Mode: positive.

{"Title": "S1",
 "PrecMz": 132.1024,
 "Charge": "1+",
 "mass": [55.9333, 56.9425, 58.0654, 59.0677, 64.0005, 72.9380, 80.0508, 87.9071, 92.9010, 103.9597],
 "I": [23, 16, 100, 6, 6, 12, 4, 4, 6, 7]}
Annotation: C6H14NO2+; most likely C6H13NO2 as [M+H]+. No structure assigned. tR 61 s.

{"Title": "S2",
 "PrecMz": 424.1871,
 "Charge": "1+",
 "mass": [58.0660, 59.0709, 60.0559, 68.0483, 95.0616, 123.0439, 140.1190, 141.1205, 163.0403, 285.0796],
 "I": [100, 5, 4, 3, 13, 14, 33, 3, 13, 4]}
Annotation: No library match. No confident formula. By mass alone: 95.0616 C5H7N2+, 58.0660 C3H8N+. tR 62 s.

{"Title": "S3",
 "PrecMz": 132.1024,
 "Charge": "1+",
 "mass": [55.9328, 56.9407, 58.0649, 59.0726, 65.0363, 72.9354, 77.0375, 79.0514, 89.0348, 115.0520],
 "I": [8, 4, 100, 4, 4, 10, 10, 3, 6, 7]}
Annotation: C6H14NO2+; most likely C6H13NO2 as [M+H]+. No structure assigned. tR 65 s.

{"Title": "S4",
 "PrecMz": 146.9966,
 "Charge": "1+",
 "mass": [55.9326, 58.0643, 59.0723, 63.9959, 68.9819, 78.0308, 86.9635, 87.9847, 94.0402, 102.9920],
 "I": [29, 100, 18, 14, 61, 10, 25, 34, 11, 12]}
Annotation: Likely inorganic or metal-containing ion. This scan alone may not settle the call. tR 66 s.

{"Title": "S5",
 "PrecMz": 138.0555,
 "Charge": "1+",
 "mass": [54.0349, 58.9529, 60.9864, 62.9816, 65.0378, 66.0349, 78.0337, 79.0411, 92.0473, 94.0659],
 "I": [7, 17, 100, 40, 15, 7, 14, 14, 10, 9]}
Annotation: The ion is C7H8NO2+. Some main peaks are unassigned, so the spectrum may be mixed. tR 66 s.

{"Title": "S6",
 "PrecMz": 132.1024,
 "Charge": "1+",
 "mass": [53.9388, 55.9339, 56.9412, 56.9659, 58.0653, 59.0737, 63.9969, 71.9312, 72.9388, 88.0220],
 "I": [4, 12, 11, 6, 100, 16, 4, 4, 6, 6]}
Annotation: C6H14NO2+; most likely C6H13NO2 as [M+H]+. No structure assigned. tR 67 s.

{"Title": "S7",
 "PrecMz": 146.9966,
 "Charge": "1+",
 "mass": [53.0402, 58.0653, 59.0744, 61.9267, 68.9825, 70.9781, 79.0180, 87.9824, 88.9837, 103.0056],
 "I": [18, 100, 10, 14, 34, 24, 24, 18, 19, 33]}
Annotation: Likely inorganic or metal-containing ion. This scan alone may not settle the call. tR 68 s.

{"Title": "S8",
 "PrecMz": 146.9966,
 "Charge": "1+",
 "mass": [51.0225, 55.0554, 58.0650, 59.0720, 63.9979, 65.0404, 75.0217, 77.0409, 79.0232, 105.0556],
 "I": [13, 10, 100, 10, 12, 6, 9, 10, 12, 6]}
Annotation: Likely inorganic or metal-containing ion. This scan alone may not settle the call. tR 69 s.

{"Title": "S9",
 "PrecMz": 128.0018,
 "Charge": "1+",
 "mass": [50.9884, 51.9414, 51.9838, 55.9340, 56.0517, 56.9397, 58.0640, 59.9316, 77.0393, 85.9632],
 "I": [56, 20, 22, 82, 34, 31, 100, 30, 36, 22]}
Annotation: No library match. No confident formula. By mass alone: 77.0393 C6H5+. tR 70 s.

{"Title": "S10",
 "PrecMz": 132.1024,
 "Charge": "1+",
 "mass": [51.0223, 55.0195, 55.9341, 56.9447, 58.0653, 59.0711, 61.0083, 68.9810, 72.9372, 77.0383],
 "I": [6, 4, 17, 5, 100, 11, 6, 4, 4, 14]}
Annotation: C6H14NO2+; most likely C6H13NO2 as [M+H]+. No structure assigned. tR 71 s.

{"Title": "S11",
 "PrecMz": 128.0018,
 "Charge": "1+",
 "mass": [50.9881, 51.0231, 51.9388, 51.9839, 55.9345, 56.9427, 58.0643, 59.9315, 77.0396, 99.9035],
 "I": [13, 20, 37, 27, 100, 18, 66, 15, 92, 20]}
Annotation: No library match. No confident formula. By mass alone: 51.0231 C4H3+. tR 71 s.

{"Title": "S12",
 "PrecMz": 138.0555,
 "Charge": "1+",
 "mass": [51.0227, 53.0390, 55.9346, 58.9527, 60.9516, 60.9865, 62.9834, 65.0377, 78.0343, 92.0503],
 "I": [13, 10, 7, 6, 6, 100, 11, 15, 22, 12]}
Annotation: Tentative composition C7H8NO2+. This scan alone may not settle the call. Some main peaks are unassigned, so the spectrum may be mixed. tR 73 s.

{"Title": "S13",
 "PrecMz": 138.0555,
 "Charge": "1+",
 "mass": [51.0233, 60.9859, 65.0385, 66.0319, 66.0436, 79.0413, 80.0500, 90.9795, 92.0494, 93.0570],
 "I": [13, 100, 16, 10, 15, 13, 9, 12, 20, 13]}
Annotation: Tentative composition C7H8NO2+. This scan alone may not settle the call. Some main peaks are unassigned, so the spectrum may be mixed. tR 73 s.

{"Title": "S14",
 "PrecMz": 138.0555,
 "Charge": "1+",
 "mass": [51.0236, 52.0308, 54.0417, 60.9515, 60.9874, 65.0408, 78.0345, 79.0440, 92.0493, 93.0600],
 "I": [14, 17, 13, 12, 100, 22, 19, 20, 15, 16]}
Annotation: The ion is C7H8NO2+. This scan alone may not settle the call. Some main peaks are unassigned, so the spectrum may be mixed. tR 74 s.

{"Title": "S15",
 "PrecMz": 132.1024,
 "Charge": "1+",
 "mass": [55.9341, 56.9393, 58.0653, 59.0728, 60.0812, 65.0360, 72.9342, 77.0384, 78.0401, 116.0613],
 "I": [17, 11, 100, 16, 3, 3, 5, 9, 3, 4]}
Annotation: C6H14NO2+; most likely C6H13NO2 as [M+H]+. No structure assigned. tR 75 s.

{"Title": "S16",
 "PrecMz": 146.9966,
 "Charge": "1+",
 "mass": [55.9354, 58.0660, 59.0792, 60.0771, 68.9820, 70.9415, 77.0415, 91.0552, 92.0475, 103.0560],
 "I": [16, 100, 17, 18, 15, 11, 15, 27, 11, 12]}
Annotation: Likely inorganic or metal-containing ion. This scan alone may not settle the call. tR 76 s.

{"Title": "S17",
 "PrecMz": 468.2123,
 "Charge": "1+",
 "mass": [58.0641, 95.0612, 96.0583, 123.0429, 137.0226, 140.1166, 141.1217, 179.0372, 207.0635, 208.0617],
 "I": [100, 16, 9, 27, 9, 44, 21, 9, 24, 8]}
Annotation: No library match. No confident formula. By mass alone: 95.0612 C5H7N2+, 58.0641 C3H8N+. tR 78 s.

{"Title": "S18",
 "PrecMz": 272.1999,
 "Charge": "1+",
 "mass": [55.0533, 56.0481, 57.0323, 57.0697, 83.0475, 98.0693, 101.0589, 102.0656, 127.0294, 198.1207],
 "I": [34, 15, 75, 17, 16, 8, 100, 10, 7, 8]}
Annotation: Tentative composition C18H26NO+. tR 78 s.
Chance of each structure for C18H25NO [M+H]+: Cyclazocine, CC1C2Cc3ccc(O)cc3C1(C)CCN2CC1CC1 (0.25) | not listed (0.75)

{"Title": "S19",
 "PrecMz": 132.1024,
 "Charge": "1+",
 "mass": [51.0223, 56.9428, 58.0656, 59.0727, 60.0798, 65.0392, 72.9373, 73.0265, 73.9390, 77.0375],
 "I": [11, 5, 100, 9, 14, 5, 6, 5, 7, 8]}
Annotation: The ion is C6H14NO2+. Likely class: Carboxylic acids and derivatives. This scan alone may not settle the call. tR 80 s.

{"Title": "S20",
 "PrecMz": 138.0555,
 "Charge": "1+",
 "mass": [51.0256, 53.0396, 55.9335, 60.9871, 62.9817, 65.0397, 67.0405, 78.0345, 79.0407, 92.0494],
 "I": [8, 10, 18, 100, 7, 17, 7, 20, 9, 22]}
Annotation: The ion is C7H8NO2+. This scan alone may not settle the call. Some main peaks are unassigned, so the spectrum may be mixed. tR 80 s.

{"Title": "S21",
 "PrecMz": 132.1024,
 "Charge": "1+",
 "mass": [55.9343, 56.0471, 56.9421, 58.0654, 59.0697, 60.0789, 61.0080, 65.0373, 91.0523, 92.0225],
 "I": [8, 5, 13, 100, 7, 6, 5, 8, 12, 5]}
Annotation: C6H14NO2+; most likely C6H13NO2 as [M+H]+. No structure assigned. Likely class: Carboxylic acids and derivatives. tR 81 s.

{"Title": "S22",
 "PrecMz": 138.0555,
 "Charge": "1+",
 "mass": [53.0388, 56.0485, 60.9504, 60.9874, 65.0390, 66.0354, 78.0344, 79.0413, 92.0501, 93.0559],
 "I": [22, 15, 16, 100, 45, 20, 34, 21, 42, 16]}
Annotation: The ion is C7H8NO2+. tR 83 s.

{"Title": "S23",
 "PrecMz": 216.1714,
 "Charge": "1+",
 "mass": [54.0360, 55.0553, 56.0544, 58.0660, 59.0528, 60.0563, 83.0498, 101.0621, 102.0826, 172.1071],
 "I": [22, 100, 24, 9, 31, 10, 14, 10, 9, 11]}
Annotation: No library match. No confident formula. By mass alone: 58.0660 C3H8N+, 55.0553 C4H7+. tR 85 s.

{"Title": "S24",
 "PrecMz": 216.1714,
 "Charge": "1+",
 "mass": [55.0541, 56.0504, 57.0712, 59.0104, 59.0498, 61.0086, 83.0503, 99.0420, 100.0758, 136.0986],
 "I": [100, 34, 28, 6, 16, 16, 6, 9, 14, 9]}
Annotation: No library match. No confident formula. By mass alone: 83.0503 C5H7O+, 59.0498 C3H7O+, 57.0712 C4H9+, 56.0504 C3H6N+, 55.0541 C4H7+. tR 85 s.

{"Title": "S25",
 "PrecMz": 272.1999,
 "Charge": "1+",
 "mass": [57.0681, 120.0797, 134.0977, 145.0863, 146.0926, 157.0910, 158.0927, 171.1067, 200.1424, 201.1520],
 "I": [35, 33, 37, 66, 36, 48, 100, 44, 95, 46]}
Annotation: Tentative composition C18H26NO+. This scan alone may not settle the call. Some main peaks are unassigned, so the spectrum may be mixed. tR 88 s.

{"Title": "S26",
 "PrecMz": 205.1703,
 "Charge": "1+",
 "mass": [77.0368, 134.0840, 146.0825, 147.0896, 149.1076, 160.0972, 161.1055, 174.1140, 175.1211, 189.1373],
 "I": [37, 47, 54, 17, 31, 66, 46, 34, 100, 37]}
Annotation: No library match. No confident formula. Neutral losses: C4H8 to 149.1076. tR 89 s.

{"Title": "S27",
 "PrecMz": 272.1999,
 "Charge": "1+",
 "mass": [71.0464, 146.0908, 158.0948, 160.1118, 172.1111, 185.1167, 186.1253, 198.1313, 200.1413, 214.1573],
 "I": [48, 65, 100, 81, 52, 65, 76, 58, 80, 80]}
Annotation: C18H26NO+; most likely C18H25NO as [M+H]+. No structure assigned. Some main peaks are unassigned, so the spectrum may be mixed. tR 90 s.

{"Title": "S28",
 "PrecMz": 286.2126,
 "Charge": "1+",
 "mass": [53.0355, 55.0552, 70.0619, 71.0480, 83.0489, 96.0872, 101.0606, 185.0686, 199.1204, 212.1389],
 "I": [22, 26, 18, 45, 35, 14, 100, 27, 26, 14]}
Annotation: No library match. Formula candidates: C14H28N3O3+ 0.19. By mass alone: 101.0606 C5H9O2+, 55.0552 C4H7+. tR 92 s.

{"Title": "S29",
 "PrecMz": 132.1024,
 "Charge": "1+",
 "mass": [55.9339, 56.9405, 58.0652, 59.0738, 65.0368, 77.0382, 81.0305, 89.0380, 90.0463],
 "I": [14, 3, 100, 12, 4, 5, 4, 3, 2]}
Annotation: The ion is C6H14NO2+. This scan alone may not settle the call. tR 92 s.
Chance of each structure: Alanine betaine, CC(C(=O)[O-])[N+](C)(C)C as [M+H]+ (0.26) | (2-methoxy-2-oxoethyl)-trimethylazanium, COC(=O)C[N+](C)(C)C as [M]+ (0.05) | Beta-alanine betaine, C[N+](C)(C)CCC(=O)[O-] as [M+H]+ (0.04) | (3-hydroxy-2-oxopropyl)-trimethylazanium, C[N+](C)(C)CC(=O)CO as [M]+ (0.03) | not listed (0.62)

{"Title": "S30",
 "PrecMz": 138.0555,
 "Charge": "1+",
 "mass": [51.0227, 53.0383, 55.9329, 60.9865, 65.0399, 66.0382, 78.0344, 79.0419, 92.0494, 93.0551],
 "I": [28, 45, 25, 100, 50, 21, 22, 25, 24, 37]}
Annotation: The ion is C7H8NO2+. tR 95 s.

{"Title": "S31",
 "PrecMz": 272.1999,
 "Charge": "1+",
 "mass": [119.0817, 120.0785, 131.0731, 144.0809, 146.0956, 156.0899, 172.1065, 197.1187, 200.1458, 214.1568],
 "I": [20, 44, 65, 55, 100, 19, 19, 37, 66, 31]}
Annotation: C18H26NO+; most likely C18H25NO as [M+H]+. No structure assigned. tR 98 s.

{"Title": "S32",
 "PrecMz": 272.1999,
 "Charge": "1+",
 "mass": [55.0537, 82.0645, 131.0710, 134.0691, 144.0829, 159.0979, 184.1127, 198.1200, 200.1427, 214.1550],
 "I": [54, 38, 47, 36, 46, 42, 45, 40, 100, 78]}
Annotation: Tentative composition C18H26NO+. Some main peaks are unassigned, so the spectrum may be mixed. tR 99 s.

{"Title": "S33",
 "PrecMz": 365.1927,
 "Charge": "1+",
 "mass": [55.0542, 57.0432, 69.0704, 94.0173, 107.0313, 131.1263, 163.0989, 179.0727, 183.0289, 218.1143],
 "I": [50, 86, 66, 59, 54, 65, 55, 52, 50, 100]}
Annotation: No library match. No confident formula. By mass alone: 69.0704 C5H9+, 57.0432 C2H5N2+, 55.0542 C4H7+. tR 100 s.

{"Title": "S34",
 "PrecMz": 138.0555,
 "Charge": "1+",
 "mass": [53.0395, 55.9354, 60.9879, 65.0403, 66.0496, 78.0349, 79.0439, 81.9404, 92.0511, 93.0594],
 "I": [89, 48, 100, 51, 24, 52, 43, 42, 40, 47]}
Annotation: The ion is C7H8NO2+. This scan alone may not settle the call. Some main peaks are unassigned, so the spectrum may be mixed. tR 101 s.

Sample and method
Species named by the depositors: Marine sponges, algae and tunicates
Study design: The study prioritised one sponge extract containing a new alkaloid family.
Sample: material: marine sponge n-BuOH extract; method: UPLC-QTOF MS/MS, Agilent 6545; extract: n-BuOH partition of EtOH extract
Project: Marine Specimens Lab
